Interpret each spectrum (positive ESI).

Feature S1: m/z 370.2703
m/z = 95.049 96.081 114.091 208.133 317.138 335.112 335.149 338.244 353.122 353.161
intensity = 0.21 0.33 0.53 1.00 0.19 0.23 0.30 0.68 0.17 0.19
ann = [C6H7O+] [C6H10N+] [C6H12NO+] [C12H18NO2+] - - - [C18H32N3O3+] - -
Interpretation: Ion C19H36N3O4+, likely [M+H]+ of C19H35N3O4; structure open. It comes off at 4.7 min.

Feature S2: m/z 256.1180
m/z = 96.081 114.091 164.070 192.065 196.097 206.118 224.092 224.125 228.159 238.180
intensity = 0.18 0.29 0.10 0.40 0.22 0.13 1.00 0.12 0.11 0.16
ann = [C6H10N+] [C6H12NO+] [C9H10NO2+] [C10H10NO3+] [C10H14NO3+] - [C11H14NO4+] - - -
Interpretation: Ion C12H18NO5+, likely [M+H]+ of C12H17NO5; structure open. It comes off at 4.7 min.
Chance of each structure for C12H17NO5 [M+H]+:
COC(=O)CCC1(C)C=C(CC(=O)OC)NC1=O (8%)
COC(=O)C=C1CNC(=O)C1(C)CCC(=O)OC (6%)
COC(=O)CCC1C(=O)NC2(C)OC(=O)CC12C (4%)
not listed (82%)

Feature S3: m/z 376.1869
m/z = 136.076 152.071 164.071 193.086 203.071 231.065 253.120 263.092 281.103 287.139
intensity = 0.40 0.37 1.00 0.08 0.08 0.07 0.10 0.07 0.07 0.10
ann = [C8H10NO+] [C8H10NO2+] [C9H10NO2+] [C11H13O3+] [C12H11O3+] [C13H11O4+] [C15H15N3O+•] [C14H15O5+] - [C16H19N2O3+]
Interpretation: Ion C19H26N3O5+, likely [M+H]+ of C19H25N3O5; structure open. It comes off at 4.8 min.

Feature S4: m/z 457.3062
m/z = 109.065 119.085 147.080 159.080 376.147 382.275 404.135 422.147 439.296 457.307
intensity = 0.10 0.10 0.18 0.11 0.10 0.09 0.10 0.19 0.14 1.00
ann = [C7H9O+] [C9H11+] [C10H11O+] [C11H11O+] - [C25H36NO2+] - - [C27H39N2O3+] [precursor]
Interpretation: Best ion formula, uncertain: C27H41N2O4+. It comes off at 4.9 min.

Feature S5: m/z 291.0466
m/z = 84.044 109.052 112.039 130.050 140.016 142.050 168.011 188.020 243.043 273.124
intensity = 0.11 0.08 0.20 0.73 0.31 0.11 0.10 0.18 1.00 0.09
ann = [C4H6NO+] - [C5H6NO2+] [C5H8NO3+] [C6H6NOS+] [C6H8NO3+] [C7H6NO2S+] [C7H10NOS2+] [C9H11N2O4S+] -
Interpretation: Ion C10H15N2O4S2+, likely [M+H]+ of C10H14N2O4S2; structure open. Class: Carboxylic acids and derivatives. It comes off at 4.9 min.

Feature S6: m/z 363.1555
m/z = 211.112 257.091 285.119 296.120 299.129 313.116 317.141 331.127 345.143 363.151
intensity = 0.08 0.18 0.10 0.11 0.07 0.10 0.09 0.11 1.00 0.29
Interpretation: Best ion formula, uncertain: C18H23N2O6+. It comes off at 5.1 min.

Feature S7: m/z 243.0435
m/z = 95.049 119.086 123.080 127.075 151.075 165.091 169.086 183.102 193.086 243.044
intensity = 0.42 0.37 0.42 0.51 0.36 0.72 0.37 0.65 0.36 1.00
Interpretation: By mass alone: 127.075 C7H11O2+, 123.080 C8H11O+, 119.086 C9H11+, 95.049 C6H7O+. It comes off at 5.1 min.

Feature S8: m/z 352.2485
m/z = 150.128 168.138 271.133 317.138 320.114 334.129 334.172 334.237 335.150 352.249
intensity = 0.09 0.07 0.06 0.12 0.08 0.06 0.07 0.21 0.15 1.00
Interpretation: Best ion formula, uncertain: C20H34NO4+. This spectrum alone may not be enough to confirm it. It comes off at 5.1 min.

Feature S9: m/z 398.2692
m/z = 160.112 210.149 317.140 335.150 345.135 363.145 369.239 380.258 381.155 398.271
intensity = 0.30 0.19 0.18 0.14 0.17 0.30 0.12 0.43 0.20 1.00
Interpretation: The ion is C25H36NO3+. It comes off at 5.2 min.

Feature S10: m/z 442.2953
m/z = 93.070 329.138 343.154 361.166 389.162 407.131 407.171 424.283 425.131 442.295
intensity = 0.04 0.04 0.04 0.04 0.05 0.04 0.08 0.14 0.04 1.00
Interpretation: Best ion formula, uncertain: C27H40NO4+. It comes off at 5.3 min.

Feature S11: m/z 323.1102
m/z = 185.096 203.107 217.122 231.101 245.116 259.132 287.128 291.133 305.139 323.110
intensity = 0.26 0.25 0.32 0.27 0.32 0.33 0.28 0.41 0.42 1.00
ann = [C13H13O+] [C13H15O2+] - [C14H15O3+] - - - - - [precursor]
Interpretation: Ion C14H20NaO7+, likely [M+Na]+ of C14H20O7; structure open. This ion alone may not settle the call. It comes off at 5.4 min.

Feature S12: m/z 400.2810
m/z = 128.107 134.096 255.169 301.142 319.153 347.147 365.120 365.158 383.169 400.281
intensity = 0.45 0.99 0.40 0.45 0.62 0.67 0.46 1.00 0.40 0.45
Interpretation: By mass alone: 134.096 C9H12N+, 128.107 C7H14NO+. It comes off at 5.4 min.

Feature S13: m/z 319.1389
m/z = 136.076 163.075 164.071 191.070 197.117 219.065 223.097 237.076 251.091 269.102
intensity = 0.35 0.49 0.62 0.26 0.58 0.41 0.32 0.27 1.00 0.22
ann = - [C10H11O2+] - [C11H11O3+] [C11H17O3+] [C12H11O4+] [C12H15O4+] [C12H13O5+] [C13H15O5+] [C13H17O6+]
Interpretation: Best ion formula, uncertain: C14H23O8+. It comes off at 5.6 min.
Chance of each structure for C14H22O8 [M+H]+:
CCC(C(=O)O)C(CC(C(=O)OC)C(C)C(=O)OC)C(=O)O (15%)
COC(=O)CCC(CCC(=O)O)(CCC(=O)O)CCC(=O)O (10%)
CCC(C(=O)OC)C(CC(C(=O)O)C(C)C(=O)OC)C(=O)O (7%)
not listed (68%)

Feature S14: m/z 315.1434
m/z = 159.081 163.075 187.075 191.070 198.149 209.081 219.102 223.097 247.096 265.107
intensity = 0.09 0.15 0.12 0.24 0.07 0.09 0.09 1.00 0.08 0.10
ann = [C11H11O+] [C10H11O2+] [C12H11O2+] - - [C11H13O4+] [C13H15O3+] [C12H15O4+] [C14H15O4+] [C14H17O5+]
Interpretation: Ion C15H23O7+, likely [M+H]+ of C15H22O7; structure open. It comes off at 5.6 min.

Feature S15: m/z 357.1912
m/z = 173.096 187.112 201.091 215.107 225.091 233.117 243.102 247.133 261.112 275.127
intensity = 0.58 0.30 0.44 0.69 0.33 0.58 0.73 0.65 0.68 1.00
ann = [C12H13O+] [C13H15O+] - - [C15H13O2+] - [C15H15O3+] [C15H19O3+] [C15H17O4+] [C16H19O4+]
Interpretation: Ion C18H29O7+, likely [M+H]+ of C18H28O7; structure open. It comes off at 5.7 min.

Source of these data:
Source given for the study: environmental samples
Instrument: Q Exactive
Study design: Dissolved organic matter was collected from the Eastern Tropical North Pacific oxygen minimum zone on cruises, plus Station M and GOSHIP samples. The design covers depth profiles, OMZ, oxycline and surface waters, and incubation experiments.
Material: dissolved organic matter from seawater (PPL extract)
Extract: solid phase extraction (PPL), methanol
Method: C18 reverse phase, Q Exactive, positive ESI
Data set: Lab ETNP 2017 and 2018
MassIVE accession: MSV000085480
